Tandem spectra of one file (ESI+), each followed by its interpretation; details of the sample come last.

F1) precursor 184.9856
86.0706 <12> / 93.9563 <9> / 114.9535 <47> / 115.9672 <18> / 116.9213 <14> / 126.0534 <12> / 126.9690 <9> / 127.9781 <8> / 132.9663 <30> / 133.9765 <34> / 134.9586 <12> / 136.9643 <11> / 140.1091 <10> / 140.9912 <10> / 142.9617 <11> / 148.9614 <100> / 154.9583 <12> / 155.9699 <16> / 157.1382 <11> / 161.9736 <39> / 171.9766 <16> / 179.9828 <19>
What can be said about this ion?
Reads as inorganic or metal-containing ion. This scan alone may not settle the call. Confidence 0.78. Elutes at 12.0 min.

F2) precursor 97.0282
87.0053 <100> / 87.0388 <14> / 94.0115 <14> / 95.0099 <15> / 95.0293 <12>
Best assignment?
Likely formula C5H4O2 ([M+H]+, ion C5H5O2+). Elutes at 12.5 min.

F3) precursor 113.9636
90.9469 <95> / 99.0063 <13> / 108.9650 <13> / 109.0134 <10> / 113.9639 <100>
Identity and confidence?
Likely iron adduct ion: FeC2H4NO+. This scan alone may not settle the call. Confidence 0.94. Elutes at 12.3 min.

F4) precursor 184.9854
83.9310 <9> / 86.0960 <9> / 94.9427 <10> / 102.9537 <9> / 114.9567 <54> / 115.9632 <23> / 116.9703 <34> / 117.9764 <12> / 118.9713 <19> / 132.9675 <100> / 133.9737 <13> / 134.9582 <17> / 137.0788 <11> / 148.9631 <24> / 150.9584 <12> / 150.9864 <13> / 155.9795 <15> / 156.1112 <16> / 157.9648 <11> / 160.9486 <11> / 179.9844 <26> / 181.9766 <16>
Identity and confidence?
Reads as inorganic or metal-containing ion. This scan alone may not settle the call. Confidence 0.78. Elutes at 12.1 min.

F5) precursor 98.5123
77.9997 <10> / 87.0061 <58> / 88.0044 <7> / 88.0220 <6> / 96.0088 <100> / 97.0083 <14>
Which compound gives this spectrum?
No formula scored well. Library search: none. Elutes at 12.3 min.

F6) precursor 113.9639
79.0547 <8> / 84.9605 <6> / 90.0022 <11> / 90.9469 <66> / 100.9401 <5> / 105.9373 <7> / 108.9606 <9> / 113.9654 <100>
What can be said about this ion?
Likely iron adduct ion: FeC2H4NO+. Confidence 0.96. Elutes at 12.5 min.

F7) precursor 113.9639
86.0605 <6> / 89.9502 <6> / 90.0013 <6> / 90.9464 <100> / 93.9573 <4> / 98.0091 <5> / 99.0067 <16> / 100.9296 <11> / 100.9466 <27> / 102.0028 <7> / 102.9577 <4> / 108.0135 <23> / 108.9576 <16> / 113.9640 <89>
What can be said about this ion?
Reads as inorganic or metal-containing ion. Confidence 0.80. Elutes at 11.6 min.

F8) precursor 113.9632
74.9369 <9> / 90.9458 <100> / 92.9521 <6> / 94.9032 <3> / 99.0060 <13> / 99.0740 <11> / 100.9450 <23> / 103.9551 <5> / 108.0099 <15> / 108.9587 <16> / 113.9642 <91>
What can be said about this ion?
Reads as inorganic or metal-containing ion. Confidence 0.80. Elutes at 11.6 min.

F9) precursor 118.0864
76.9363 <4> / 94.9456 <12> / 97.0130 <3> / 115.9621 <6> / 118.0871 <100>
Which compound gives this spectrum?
Best ion formula, uncertain: C5H12NO2+. Elutes at 12.2 min.

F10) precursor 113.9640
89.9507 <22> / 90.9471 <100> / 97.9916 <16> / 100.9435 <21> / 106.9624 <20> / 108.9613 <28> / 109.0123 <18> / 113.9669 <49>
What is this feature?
Likely iron adduct ion: FeC2H4NO+. Confidence 0.96. Elutes at 12.4 min.

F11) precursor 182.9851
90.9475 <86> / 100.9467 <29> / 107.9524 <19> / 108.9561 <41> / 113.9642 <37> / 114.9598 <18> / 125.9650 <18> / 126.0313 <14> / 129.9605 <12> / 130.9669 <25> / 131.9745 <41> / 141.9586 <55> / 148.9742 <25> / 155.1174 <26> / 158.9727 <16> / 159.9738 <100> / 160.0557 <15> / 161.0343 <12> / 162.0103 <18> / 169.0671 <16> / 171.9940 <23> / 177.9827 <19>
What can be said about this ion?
Reads as inorganic or metal-containing ion. This scan alone may not settle the call. Confidence 0.78. Elutes at 12.5 min.

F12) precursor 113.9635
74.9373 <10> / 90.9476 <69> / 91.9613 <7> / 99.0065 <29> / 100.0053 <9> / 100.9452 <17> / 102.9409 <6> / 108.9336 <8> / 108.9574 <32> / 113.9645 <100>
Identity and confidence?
Reads as inorganic or metal-containing ion. Confidence 0.80. Elutes at 11.6 min.

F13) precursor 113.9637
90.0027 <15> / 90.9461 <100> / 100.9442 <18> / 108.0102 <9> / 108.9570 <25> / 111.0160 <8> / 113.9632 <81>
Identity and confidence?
Reads as inorganic or metal-containing ion. Confidence 0.80. Elutes at 12.5 min.

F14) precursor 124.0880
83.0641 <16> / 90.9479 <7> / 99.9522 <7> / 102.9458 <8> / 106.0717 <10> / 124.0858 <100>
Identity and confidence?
Composition C6H10N3+; not identified further. This scan alone may not settle the call. Elutes at 12.3 min.

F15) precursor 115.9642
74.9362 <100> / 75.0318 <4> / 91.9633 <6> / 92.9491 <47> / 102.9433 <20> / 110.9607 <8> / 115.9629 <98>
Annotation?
Reads as inorganic or metal-containing ion. Confidence 0.80. Elutes at 12.0 min.

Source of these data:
MS platform: maXis 4G
Study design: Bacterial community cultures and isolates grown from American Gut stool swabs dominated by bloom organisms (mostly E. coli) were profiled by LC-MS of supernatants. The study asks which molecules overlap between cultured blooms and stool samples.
Run type: blank
Data set: AMG Bloom Attack
Keywords: bacteria, cultures, bloom
